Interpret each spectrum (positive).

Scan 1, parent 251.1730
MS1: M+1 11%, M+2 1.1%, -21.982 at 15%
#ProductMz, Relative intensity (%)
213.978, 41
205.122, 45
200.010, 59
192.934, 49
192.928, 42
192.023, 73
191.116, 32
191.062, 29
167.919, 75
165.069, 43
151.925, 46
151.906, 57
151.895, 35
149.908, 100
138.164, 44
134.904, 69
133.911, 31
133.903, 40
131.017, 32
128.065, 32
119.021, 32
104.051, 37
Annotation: Ion formula C14H23N2O2+; adduct and structure open. This scan alone may not settle the call. Much of the strong signal is not assigned to this ion. Retention 3.1 min. Energy setting: 15.

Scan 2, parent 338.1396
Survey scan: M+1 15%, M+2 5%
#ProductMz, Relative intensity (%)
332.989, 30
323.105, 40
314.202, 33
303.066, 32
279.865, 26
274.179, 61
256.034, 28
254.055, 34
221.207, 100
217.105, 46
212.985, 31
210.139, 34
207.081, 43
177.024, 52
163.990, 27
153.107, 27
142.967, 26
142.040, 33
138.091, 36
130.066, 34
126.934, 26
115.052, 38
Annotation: By mass alone: 130.066 C9H8N+. Commonly read as 130.066 (indole methylene), though other structures fit. Retention 4.1 min. Energy setting: 15.

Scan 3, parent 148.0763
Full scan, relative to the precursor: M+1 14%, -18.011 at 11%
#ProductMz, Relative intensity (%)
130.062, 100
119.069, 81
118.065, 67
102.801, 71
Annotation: Likely formula C9H9NO ([M+H]+, ion C9H10NO+). Retention 4.8 min. Energy setting: 15.

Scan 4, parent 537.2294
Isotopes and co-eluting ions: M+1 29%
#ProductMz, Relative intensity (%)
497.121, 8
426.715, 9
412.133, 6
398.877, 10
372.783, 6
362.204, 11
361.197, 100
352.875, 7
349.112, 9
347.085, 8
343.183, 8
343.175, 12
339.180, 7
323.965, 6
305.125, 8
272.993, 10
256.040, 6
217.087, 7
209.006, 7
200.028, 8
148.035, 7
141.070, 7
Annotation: Precursor loses C6H8O6 to 361.197. By mass alone: 141.070 C11H9+. Retention 5.0 min. Energy setting: 15.

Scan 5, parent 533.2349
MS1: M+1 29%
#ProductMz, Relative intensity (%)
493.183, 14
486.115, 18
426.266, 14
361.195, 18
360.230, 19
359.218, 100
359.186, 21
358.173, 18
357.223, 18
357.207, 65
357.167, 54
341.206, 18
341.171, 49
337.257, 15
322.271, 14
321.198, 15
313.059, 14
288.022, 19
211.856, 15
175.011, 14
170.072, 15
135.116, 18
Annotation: Precursor loses C6H8O6 to 357.207. Formula candidates: C23H37N2O12+ (80% of fragment height). Retention 6.5 min. Energy setting: 15.

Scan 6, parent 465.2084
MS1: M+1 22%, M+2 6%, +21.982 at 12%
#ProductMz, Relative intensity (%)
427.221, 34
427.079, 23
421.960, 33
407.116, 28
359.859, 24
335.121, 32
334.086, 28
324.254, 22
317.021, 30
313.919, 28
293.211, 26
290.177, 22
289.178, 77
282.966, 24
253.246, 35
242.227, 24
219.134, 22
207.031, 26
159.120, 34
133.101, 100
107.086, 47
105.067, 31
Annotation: Precursor loses C6H8O6 to 289.178. By mass alone: 133.101 C10H13+, 107.086 C8H11+. Retention 7.4 min. Energy setting: 15.

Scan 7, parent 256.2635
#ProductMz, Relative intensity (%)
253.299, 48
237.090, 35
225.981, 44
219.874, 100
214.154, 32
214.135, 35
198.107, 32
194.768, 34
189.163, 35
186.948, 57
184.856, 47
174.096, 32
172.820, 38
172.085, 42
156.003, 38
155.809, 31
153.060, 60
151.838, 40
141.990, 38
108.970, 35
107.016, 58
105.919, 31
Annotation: Tentative composition C16H34NO+. Much of the strong signal is not assigned to this ion. The spectrum may be mixed. Retention 9.9 min. Energy setting: 15.

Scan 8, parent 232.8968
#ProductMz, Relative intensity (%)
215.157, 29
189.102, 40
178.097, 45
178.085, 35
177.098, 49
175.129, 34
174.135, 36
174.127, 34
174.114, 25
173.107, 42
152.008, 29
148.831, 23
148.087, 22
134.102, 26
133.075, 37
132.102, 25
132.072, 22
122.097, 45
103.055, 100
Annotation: Unassigned. The spectrum may be mixed. Retention 11.8 min. Energy setting: 15.

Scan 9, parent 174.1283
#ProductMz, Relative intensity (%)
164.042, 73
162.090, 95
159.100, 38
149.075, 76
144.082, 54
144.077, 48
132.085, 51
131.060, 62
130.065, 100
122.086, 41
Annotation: Tentative composition C12H16N+. Much of the strong signal is not assigned to this ion. The spectrum may be mixed. Retention 12.2 min. Energy setting: 15.

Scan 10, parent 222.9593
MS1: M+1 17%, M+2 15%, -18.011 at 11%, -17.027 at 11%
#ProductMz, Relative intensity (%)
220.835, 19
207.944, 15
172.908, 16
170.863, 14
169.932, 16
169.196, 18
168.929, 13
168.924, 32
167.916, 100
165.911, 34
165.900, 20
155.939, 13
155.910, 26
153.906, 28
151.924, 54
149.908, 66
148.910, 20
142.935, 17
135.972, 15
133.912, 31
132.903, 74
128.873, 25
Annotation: Precursor loses 3 H2O to 168.929. Retention 13.9 min. Energy setting: 15.

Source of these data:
Acquired on: Waters SYNAPT G2-S
